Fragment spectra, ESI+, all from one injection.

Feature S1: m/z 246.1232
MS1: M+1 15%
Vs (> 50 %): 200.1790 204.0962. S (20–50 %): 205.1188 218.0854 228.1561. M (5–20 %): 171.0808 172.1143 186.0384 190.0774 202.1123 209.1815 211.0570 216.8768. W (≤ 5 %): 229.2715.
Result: Ion formula probably C13H16N3O2+. A better scan would help confirm this. Some main peaks are unassigned, so the spectrum may be mixed. Elutes at 17.0 min. Collision energy 35.

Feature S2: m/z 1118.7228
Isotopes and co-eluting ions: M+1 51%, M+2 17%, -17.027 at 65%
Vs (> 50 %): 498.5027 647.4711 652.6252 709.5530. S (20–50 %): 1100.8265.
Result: Ion formula probably C60H96N9O11+. Another ion of the same compound would help confirm this. Elutes at 16.9 min. Collision energy 35.

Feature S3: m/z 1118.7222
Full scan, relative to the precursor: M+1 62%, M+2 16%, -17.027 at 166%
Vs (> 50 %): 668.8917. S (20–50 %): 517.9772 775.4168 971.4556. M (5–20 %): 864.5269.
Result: Ion formula probably C60H96N9O11+. Another ion of the same compound would help confirm this. Some main peaks are unassigned, so the spectrum may be mixed. Elutes at 17.1 min. Collision energy 35.

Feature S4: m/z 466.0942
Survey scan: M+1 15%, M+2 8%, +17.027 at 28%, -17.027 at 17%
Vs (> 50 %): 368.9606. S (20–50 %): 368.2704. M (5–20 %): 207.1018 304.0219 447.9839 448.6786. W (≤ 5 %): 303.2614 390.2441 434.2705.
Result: Likely inorganic or metal-containing ion. A better scan would help confirm this. Elutes at 17.2 min. Collision energy 35.

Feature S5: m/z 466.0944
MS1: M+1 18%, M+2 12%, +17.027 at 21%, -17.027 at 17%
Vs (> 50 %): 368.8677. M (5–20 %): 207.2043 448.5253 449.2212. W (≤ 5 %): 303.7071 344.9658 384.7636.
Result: Likely inorganic or metal-containing ion. A better scan would help confirm this. Elutes at 17.3 min. Collision energy 35.

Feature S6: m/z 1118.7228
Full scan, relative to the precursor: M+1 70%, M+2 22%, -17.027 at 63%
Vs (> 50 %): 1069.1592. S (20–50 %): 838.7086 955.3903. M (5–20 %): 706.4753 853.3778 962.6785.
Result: Ion formula probably C60H96N9O11+. Another ion of the same compound would help confirm this. Some main peaks are unassigned, so the spectrum may be mixed. Elutes at 16.8 min. Collision energy 35.

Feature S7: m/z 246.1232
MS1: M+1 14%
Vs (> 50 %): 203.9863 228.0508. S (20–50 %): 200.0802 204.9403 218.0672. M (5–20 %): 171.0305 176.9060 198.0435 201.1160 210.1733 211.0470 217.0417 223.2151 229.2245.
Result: Ion formula probably C13H16N3O2+. A better scan would help confirm this. Some main peaks are unassigned, so the spectrum may be mixed. Elutes at 17.0 min. Collision energy 35.

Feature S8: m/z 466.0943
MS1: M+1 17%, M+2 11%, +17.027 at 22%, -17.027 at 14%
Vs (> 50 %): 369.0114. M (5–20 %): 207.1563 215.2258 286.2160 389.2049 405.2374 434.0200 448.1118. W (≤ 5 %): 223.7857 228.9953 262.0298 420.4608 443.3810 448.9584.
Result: Likely inorganic or metal-containing ion. A better scan would help confirm this. Elutes at 17.1 min. Collision energy 35.

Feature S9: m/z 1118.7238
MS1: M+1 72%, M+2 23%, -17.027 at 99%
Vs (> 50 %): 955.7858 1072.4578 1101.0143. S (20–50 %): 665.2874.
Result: Ion formula probably C60H96N9O11+. Another ion of the same compound would help confirm this. Some main peaks are unassigned, so the spectrum may be mixed. Elutes at 17.7 min. Collision energy 35.

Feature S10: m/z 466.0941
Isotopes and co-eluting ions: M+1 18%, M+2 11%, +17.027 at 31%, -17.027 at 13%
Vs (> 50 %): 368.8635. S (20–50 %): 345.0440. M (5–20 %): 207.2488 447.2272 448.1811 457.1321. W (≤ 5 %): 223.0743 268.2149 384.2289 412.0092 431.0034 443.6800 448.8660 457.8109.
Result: Likely inorganic or metal-containing ion. A better scan would help confirm this. Elutes at 17.4 min. Collision energy 35.

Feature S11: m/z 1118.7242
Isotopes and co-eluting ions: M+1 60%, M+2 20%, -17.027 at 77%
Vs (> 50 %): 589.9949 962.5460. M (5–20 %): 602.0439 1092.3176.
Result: Ion formula probably C60H96N9O11+. Another ion of the same compound would help confirm this. Some main peaks are unassigned, so the spectrum may be mixed. Elutes at 17.4 min. Collision energy 35.

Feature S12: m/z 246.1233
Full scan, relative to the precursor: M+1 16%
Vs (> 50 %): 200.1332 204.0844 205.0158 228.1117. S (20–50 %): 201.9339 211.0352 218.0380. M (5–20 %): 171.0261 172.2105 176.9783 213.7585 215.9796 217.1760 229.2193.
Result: Ion formula probably C13H16N3O2+. A better scan would help confirm this. Some main peaks are unassigned, so the spectrum may be mixed. Elutes at 17.1 min. Collision energy 35.

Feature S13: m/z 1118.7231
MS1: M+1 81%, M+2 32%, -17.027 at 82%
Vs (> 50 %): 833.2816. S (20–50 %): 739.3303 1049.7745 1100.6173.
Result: Ion formula probably C60H96N9O11+. Another ion of the same compound would help confirm this. Some main peaks are unassigned, so the spectrum may be mixed. Elutes at 18.0 min. Collision energy 35.

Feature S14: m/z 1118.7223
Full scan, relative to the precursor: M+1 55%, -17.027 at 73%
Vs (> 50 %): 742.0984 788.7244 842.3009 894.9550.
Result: Ion formula probably C60H96N9O11+. Another ion of the same compound would help confirm this. Some main peaks are unassigned, so the spectrum may be mixed. Elutes at 17.9 min. Collision energy 35.

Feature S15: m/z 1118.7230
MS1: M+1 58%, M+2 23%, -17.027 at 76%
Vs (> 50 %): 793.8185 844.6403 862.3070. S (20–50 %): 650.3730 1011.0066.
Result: Ion formula probably C60H96N9O11+. Another ion of the same compound would help confirm this. Some main peaks are unassigned, so the spectrum may be mixed. Elutes at 16.8 min. Collision energy 35.

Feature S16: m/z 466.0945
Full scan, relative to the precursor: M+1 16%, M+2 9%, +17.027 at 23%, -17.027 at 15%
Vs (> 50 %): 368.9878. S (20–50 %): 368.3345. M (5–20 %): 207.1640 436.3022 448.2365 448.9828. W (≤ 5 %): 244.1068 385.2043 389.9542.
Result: Likely inorganic or metal-containing ion. A better scan would help confirm this. Elutes at 17.2 min. Collision energy 35.

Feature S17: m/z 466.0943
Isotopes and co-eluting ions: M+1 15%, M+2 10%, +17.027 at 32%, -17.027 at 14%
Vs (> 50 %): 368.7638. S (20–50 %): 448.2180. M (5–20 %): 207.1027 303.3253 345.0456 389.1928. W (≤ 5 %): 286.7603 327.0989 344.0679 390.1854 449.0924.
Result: Likely inorganic or metal-containing ion. A better scan would help confirm this. Elutes at 17.3 min. Collision energy 35.

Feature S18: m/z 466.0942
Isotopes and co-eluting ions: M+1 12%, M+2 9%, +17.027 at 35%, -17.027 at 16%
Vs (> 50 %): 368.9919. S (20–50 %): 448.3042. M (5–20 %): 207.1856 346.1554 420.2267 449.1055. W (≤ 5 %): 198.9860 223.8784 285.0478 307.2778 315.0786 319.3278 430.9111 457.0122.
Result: Likely inorganic or metal-containing ion. A better scan would help confirm this. Elutes at 17.4 min. Collision energy 35.

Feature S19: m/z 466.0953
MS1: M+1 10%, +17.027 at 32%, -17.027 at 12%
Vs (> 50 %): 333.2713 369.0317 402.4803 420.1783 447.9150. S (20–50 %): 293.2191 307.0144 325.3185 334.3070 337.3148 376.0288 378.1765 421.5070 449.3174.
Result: Likely inorganic or metal-containing ion. A better scan would help confirm this. Elutes at 17.5 min. Collision energy 35.

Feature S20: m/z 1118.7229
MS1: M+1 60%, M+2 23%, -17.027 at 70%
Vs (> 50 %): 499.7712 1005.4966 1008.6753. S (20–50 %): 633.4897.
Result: Ion formula probably C60H96N9O11+. Another ion of the same compound would help confirm this. Some main peaks are unassigned, so the spectrum may be mixed. Elutes at 17.6 min. Collision energy 35.

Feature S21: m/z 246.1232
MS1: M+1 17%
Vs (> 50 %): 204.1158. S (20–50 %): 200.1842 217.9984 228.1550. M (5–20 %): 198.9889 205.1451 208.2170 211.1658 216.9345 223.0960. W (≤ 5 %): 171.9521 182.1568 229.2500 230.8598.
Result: Ion formula probably C13H16N3O2+. A better scan would help confirm this. Elutes at 17.1 min. Collision energy 35.

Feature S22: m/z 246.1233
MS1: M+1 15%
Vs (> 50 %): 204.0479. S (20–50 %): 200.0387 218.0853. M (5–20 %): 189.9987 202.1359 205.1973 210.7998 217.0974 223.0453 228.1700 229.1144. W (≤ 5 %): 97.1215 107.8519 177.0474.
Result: Ion formula probably C13H16N3O2+. A better scan would help confirm this. Some main peaks are unassigned, so the spectrum may be mixed. Elutes at 17.2 min. Collision energy 35.

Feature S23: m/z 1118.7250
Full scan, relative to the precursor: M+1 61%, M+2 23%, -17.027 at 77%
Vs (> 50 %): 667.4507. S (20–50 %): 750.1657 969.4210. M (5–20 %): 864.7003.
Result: Ion formula probably C60H96N9O11+. Another ion of the same compound would help confirm this. Elutes at 17.7 min. Collision energy 35.

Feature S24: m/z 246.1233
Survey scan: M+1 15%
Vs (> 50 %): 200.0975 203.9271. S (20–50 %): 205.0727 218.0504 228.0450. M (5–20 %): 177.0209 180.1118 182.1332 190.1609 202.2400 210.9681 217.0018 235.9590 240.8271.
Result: Ion formula probably C13H16N3O2+. A better scan would help confirm this. Some main peaks are unassigned, so the spectrum may be mixed. Elutes at 17.1 min. Collision energy 35.

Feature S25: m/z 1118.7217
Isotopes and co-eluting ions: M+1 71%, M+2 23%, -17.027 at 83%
Vs (> 50 %): 772.1855 1060.6852. S (20–50 %): 667.2355 [C31H35N6O11+] 671.5680 865.7877 957.3038.
Result: Ion formula probably C60H96N9O11+. Another ion of the same compound would help confirm this. Elutes at 16.9 min. Collision energy 35.

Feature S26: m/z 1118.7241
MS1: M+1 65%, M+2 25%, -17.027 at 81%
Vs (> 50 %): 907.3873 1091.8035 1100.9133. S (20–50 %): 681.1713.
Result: Ion formula probably C60H96N9O11+. Another ion of the same compound would help confirm this. Some main peaks are unassigned, so the spectrum may be mixed. Elutes at 17.7 min. Collision energy 35.

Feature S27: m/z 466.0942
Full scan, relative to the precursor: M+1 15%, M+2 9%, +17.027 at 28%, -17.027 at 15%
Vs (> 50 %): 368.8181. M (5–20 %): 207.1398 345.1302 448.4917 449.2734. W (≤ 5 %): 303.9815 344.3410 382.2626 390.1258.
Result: Likely inorganic or metal-containing ion. A better scan would help confirm this. Elutes at 17.3 min. Collision energy 35.

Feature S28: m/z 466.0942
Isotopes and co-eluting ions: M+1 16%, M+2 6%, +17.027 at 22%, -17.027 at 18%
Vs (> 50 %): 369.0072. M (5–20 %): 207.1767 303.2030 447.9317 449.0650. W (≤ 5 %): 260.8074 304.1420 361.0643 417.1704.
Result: Likely inorganic or metal-containing ion. A better scan would help confirm this. Elutes at 17.2 min. Collision energy 35.

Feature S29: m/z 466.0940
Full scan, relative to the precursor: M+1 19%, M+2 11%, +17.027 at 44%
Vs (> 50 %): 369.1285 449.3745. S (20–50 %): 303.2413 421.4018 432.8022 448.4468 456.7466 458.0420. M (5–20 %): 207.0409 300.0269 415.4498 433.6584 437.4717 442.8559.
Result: Likely inorganic or metal-containing ion. A better scan would help confirm this. Elutes at 17.5 min. Collision energy 35.

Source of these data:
Species named by the depositors: Brassica oleracea var. capitata
Acquired on: LTQ-FT (Thermo Fisher Scientific)
Sample metadata: organism: Brassica oleracea var. capitata; tissue: leaf; cultivar: YR Tenkuu
Data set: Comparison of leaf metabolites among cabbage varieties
